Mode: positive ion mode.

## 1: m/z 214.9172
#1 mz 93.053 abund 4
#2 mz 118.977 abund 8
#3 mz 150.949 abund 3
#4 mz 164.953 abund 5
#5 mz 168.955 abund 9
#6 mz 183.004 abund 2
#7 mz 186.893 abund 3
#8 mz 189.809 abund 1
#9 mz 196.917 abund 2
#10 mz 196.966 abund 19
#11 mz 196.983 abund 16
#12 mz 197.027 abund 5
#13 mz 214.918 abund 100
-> Reads as inorganic or metal-containing ion. This scan alone may not settle the call. tR 1416 s.

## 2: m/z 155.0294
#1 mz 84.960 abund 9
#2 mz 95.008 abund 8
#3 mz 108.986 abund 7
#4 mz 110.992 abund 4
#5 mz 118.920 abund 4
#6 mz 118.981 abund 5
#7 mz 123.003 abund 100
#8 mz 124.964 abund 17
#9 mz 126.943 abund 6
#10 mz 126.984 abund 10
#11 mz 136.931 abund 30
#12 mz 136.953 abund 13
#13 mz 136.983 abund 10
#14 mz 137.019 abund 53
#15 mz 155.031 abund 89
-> Losses from the precursor: H2O to 137.019, CH4O to 123.003. No confident formula. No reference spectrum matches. tR 1419 s.

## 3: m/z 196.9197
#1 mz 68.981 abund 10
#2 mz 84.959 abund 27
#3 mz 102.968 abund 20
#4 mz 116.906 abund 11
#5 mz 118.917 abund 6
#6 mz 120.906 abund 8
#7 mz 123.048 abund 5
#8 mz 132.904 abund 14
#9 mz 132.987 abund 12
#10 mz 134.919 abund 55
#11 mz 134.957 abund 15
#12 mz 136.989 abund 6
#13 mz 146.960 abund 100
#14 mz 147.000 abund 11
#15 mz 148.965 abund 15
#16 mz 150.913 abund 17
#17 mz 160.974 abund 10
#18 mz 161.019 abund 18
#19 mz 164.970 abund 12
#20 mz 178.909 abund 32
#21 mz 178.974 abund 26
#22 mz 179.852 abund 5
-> Losses from the precursor: H2O to 178.909, CH2O2 to 150.913, CH2O2 + H2O to 132.904. No confident formula. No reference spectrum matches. tR 1422 s.

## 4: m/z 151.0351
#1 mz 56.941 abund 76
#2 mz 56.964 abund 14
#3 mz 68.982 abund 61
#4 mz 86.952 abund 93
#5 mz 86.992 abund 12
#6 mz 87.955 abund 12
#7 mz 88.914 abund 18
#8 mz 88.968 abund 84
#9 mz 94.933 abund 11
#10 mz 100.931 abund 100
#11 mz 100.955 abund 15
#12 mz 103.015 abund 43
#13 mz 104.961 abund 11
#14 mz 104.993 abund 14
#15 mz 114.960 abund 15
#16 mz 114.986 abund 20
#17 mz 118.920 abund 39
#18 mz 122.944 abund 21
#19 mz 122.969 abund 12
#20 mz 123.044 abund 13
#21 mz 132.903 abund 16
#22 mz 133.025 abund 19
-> Losses from the precursor: H2O to 133.025, C2H6O to 104.993. No confident formula. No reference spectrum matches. tR 1427 s.

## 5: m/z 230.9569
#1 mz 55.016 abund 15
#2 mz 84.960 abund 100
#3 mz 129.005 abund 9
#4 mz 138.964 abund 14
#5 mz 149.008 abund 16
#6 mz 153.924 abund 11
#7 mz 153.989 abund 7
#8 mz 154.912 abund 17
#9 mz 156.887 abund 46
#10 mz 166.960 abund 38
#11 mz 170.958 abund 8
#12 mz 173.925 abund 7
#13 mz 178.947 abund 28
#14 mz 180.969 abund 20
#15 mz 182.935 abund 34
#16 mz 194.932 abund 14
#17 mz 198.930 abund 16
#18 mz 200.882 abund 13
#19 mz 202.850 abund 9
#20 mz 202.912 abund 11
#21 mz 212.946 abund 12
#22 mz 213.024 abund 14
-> Losses from the precursor: H2O to 212.946, CH4O to 198.930. No confident formula. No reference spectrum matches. tR 1427 s.

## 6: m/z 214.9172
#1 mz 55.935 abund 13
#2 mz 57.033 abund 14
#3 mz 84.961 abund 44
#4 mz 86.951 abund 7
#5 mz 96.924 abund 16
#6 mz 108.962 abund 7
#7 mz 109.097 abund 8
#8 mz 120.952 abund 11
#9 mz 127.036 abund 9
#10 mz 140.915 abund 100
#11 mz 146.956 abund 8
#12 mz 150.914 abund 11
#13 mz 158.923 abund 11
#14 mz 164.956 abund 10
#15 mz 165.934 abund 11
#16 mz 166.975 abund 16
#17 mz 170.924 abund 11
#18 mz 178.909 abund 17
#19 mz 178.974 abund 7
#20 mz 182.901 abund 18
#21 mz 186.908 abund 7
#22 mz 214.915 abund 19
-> Reads as inorganic or metal-containing ion. This scan alone may not settle the call. tR 1447 s.

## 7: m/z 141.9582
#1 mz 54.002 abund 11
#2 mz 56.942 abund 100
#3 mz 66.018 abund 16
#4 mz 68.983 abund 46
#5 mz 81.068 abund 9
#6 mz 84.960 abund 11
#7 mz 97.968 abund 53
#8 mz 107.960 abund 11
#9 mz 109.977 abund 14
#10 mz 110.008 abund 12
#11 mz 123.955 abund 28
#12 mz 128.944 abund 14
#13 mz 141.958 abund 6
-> Reads as inorganic or metal-containing ion. tR 1455 s.

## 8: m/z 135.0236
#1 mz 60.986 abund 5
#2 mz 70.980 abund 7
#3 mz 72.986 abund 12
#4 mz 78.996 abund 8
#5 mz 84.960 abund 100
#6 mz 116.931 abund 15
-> Reads as inorganic or metal-containing ion. tR 1457 s.

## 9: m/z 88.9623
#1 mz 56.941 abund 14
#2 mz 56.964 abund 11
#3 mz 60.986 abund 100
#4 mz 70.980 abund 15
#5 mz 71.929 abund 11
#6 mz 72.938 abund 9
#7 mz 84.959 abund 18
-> Reads as inorganic or metal-containing ion. tR 1457 s.

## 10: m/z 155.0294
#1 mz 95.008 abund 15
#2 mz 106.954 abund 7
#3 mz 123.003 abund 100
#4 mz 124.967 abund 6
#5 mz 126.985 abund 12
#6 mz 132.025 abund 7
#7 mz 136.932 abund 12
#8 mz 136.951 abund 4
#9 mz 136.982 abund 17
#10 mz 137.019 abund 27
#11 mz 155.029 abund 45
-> Losses from the precursor: H2O to 137.019, CH4O to 123.003, C2H4O2 to 95.008. No confident formula. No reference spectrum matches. tR 1458 s.

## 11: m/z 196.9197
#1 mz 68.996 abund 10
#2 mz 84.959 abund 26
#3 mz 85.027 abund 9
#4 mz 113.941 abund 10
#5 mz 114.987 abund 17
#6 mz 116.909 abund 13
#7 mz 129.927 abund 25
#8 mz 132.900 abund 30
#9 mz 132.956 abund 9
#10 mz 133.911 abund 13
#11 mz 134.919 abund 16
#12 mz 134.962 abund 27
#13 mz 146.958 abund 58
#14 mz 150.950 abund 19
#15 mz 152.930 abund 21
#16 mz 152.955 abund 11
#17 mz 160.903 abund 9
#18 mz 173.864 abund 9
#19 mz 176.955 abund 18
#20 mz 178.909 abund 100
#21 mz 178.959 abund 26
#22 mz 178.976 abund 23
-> Losses from the precursor: H2O to 178.909, CO2 to 152.930. No confident formula. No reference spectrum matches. tR 1465 s.

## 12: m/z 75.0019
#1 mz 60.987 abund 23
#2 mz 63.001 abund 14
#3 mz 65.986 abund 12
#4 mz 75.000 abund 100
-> Tentative composition CH3N2S+. This ion alone may not settle the call. tR 1469 s.

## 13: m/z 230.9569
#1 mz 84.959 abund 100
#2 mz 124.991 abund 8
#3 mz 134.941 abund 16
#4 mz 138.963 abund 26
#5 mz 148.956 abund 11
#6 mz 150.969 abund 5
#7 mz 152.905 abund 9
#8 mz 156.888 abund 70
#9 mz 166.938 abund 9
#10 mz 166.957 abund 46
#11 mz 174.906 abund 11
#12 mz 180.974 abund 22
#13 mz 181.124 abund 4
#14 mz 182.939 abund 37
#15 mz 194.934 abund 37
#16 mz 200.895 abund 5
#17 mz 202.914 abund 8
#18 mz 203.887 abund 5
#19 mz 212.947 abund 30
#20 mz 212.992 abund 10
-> Reads as inorganic or metal-containing ion. tR 1469 s.

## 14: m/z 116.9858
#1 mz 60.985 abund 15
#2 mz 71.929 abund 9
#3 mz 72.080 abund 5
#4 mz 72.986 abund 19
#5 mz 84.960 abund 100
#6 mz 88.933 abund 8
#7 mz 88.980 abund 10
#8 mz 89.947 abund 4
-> Reads as inorganic or metal-containing ion. tR 1484 s.

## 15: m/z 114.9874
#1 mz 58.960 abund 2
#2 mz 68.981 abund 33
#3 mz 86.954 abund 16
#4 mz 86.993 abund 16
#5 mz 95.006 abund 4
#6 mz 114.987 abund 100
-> Losses from the precursor: CO to 86.993, CH2O2 to 68.981. No confident formula. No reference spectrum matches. tR 1492 s.

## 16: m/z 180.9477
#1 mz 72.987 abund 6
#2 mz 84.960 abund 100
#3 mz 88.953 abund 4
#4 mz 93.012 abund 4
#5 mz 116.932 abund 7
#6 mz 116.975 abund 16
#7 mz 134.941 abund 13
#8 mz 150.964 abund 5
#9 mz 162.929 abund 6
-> Reads as inorganic or metal-containing ion. tR 1493 s.

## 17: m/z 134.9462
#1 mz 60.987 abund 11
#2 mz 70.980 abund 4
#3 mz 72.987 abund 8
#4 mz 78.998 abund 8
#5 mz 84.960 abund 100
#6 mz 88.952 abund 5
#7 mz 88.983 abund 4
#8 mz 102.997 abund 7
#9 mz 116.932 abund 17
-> Reads as inorganic or metal-containing ion. tR 1494 s.

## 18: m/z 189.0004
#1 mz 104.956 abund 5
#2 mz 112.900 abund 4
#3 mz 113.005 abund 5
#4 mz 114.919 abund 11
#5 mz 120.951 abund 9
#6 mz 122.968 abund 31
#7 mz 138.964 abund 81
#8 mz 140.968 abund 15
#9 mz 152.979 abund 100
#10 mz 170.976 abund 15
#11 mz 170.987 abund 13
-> Reads as metal adduct ion. tR 1497 s.

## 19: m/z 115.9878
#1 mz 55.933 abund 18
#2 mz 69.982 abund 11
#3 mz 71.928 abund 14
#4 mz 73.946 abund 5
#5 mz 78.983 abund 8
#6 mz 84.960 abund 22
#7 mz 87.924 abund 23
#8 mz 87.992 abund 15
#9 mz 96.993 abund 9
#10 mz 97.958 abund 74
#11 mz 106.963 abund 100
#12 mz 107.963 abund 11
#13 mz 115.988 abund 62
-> Reads as inorganic or metal-containing ion. tR 1498 s.

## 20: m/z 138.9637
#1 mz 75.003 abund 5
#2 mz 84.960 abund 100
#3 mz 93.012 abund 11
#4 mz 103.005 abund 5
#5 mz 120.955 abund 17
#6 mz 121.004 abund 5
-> Reads as inorganic or metal-containing ion. tR 1499 s.

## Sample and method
Instrument: 6545 Q-TOF LC/MS
Run type: blank
Title: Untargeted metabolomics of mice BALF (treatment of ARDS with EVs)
